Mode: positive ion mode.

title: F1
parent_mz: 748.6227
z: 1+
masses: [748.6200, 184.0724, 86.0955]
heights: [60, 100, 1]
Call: Likely the lipid PC O-34:0 (C42H86NO7P, [M+H]+). It comes off at 976 s.
Assigned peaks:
  184.0724 C5H15NO4P+
  748.6200 C42H87NO7P+ (precursor)

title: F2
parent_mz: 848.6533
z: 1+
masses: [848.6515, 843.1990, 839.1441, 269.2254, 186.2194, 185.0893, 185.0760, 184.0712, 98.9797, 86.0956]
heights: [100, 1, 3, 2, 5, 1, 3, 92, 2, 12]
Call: Tentative composition C48H92NNaO7P+. This ion alone may not settle the call. It comes off at 991 s.
Assigned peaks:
  86.0956 C5H12N+
  848.6515 C48H92NNaO7P+ (precursor)

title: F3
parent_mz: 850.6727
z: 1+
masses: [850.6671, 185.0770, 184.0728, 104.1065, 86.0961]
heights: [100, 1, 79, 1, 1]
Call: Likely the lipid PC O-42:5 (C50H92NO7P, [M+H]+). It comes off at 1011 s.
Assigned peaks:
  184.0728 C5H15NO4P+
  850.6671 C50H93NO7P+ (precursor)

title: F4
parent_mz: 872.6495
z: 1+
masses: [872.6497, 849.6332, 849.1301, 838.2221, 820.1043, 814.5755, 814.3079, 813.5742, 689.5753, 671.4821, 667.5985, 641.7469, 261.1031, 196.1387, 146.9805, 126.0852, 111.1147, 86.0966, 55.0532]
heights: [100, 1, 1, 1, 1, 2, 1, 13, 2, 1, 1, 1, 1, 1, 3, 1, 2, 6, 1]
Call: Likely the lipid PC O-42:5 (C50H92NO7P, [M+Na]+). This ion alone may not settle the call. It comes off at 1016 s.
Assigned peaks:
  55.0532 C4H7+
  86.0966 C5H12N+
  813.5742 C47H83NaO7P+
  872.6497 C50H92NNaO7P+ (precursor)

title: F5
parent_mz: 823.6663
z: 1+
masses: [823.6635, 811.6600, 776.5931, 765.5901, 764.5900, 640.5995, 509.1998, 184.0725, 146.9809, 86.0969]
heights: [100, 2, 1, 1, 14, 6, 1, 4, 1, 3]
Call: Ion C46H93N2NaO6P+, likely [M+Na]+ of C46H93N2O6P; structure open. It comes off at 1019 s.
Assigned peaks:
  86.0969 C5H12N+
  146.9809 C2H5NaO4P+
  764.5900 C43H84NNaO6P+
  765.5901 C42H83N2NaO6P+
  823.6635 C46H93N2NaO6P+ (precursor)

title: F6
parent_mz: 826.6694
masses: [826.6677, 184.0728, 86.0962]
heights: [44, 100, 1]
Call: Ion C48H93NO7P+, likely [M+H]+ of C48H92NO7P; structure open. Likely class: Glycerophospholipids. It comes off at 1022 s.
Assigned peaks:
  184.0728 C5H15NO4P+
  826.6677 C48H93NO7P+ (precursor)

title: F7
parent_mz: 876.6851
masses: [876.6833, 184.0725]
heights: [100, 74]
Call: Ion C52H95NO7P+, likely [M+H]+ of C52H94NO7P; structure open. This scan alone may not settle the call. It comes off at 1030 s.
Assigned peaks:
  184.0725 C5H15NO4P+
  876.6833 C52H95NO7P+ (precursor)

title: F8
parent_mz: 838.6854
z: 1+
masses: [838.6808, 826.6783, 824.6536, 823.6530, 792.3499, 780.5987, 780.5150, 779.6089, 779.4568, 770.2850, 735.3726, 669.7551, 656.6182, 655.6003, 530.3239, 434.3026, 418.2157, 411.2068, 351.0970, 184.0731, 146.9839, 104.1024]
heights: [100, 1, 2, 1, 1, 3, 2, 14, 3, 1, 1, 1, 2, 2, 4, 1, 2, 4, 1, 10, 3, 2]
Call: The ion is C47H95N2NaO6P+. The selected precursor is its M+1 isotope peak. It comes off at 1034 s.

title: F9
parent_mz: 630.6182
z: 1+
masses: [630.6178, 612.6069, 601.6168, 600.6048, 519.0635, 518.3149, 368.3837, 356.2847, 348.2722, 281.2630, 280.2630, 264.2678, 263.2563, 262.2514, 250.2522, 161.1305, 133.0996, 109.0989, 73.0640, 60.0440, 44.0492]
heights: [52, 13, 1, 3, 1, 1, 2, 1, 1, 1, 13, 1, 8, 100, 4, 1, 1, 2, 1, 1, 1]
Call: A weak lead: Cer 42:2;O2, C42H81NO3, [M+H-H2O]+. It comes off at 1043 s.
Assigned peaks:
  250.2522 C17H32N+
  262.2514 C18H32N+
  280.2630 C18H34NO+
  612.6069 C42H78NO+
  630.6178 C42H80NO2+ (precursor)

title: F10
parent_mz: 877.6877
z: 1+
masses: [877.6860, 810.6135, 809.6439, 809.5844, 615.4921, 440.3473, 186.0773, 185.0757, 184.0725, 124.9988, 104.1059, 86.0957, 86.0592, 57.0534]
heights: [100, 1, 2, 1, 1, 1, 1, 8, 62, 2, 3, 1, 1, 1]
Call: Tentative composition C52H95NO7P+. The selected precursor is its M+1 isotope peak. It comes off at 1045 s.

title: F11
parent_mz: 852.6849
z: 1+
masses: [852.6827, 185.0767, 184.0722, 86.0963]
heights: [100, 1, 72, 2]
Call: Ion C50H95NO7P+, likely [M+H]+ of C50H94NO7P; structure open. It comes off at 1046 s.
Assigned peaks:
  184.0722 C5H15NO4P+
  852.6827 C50H95NO7P+ (precursor)

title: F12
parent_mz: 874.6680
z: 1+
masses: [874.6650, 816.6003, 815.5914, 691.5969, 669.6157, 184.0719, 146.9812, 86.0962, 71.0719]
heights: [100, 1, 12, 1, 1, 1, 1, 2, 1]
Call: Likely the lipid PC O-42:4 (C50H94NO7P, [M+Na]+). This ion alone may not settle the call. It comes off at 1053 s.
Assigned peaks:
  86.0962 C5H12N+
  146.9812 C2H5NaO4P+
  184.0719 C10H11NNaO+
  815.5914 C47H85NaO7P+
  816.6003 C47H86NaO7P+•
  874.6650 C50H94NNaO7P+ (precursor)

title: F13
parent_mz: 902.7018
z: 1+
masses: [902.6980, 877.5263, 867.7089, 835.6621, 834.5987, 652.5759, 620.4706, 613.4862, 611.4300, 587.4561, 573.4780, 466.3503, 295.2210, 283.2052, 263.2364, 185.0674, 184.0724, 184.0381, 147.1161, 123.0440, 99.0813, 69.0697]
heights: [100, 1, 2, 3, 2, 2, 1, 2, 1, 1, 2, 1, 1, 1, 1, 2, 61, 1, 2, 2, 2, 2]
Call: Likely the lipid PC O-46:7 (C54H96NO7P, [M+H]+). It comes off at 1061 s.
Assigned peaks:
  184.0724 C5H15NO4P+
  902.6980 C54H97NO7P+ (precursor)

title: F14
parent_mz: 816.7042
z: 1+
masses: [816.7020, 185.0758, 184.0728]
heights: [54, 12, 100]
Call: Likely the lipid SM 42:1;O2 (C47H95N2O6P, [M+H]+). The selected precursor is its M+1 isotope peak. It comes off at 1063 s.

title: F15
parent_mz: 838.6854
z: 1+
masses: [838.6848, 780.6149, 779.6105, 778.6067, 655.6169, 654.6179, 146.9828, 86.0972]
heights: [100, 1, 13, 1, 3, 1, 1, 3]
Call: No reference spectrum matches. No formula scored well. Neutral losses: C3H9N to 779.6105. Low-mass fragments fit 86.0972 C5H12N+. It comes off at 1072 s.

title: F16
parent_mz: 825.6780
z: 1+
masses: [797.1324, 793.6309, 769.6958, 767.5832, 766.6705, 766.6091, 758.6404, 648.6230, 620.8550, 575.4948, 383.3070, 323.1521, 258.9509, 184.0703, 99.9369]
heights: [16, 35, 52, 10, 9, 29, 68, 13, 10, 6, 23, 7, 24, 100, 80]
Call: Tentative composition C46H95N2NaO6P+. This ion alone may not settle the call. It comes off at 1076 s.

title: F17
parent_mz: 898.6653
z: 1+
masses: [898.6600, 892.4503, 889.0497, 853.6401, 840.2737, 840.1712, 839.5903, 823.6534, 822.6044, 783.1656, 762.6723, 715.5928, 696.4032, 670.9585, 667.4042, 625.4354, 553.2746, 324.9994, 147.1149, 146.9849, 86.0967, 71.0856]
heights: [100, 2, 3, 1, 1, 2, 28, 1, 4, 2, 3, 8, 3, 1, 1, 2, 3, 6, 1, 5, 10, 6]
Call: Ion C52H94NNaO7P+, likely [M+Na]+ of C52H94NO7P; structure open. Likely class: Glycerophospholipids. It comes off at 1077 s.
Assigned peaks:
  71.0856 C5H11+
  86.0967 C5H12N+
  146.9849 C4H4O4P+
  625.4354 C37H63NaO4P+
  839.5903 C49H85NaO7P+
  853.6401 C51H91NaO6P+
  898.6600 C52H94NNaO7P+ (precursor)

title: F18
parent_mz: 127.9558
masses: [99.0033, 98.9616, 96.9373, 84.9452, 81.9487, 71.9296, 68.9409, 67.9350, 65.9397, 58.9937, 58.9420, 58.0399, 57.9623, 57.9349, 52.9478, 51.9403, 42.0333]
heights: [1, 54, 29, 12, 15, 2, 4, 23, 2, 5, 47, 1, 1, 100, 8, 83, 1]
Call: Likely inorganic or metal-containing ion. It comes off at 1082 s.

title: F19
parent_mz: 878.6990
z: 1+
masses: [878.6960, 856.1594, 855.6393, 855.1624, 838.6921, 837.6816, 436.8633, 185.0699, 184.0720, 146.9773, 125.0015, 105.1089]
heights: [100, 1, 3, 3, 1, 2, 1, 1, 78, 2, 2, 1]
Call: Ion C52H97NO7P+, likely [M+H]+ of C52H96NO7P; structure open. Likely class: Glycerophospholipids. It comes off at 1082 s.
Assigned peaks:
  184.0720 C5H15NO4P+
  878.6960 C52H97NO7P+ (precursor)

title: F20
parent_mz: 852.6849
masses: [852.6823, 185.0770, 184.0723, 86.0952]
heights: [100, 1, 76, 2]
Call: Ion C50H95NO7P+, likely [M+H]+ of C50H94NO7P; structure open. It comes off at 1092 s.
Assigned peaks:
  184.0723 C5H15NO4P+
  852.6823 C50H95NO7P+ (precursor)

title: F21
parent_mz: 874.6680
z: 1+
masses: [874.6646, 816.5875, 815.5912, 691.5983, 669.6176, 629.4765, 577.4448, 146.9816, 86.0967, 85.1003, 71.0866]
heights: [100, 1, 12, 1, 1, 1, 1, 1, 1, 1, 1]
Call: Likely the lipid PC O-42:4 (C50H94NO7P, [M+Na]+). This ion alone may not settle the call. It comes off at 1097 s.
Assigned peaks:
  85.1003 C6H13+
  86.0967 C5H12N+
  146.9816 C2H5NaO4P+
  815.5912 C47H85NaO7P+
  816.5875 C46H84NNaO7P+
  874.6646 C50H94NNaO7P+ (precursor)

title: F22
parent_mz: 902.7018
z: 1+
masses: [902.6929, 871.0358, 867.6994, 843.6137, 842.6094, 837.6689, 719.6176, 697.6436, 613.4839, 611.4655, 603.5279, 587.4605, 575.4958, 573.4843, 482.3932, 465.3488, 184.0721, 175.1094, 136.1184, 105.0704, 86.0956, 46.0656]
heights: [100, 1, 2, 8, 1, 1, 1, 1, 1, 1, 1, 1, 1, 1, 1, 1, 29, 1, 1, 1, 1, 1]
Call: A weak lead: PC O-46:7, C54H96NO7P, [M+H]+. It comes off at 1102 s.
Assigned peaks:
  46.0656 C2H8N+
  184.0721 C5H15NO4P+
  902.6929 C54H97NO7P+ (precursor)

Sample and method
Source: Homo sapiens
Acquired on: 6545 Q-TOF LC/MS
Project: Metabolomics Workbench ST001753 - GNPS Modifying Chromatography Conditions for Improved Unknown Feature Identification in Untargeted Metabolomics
Keywords: GNPS
Repository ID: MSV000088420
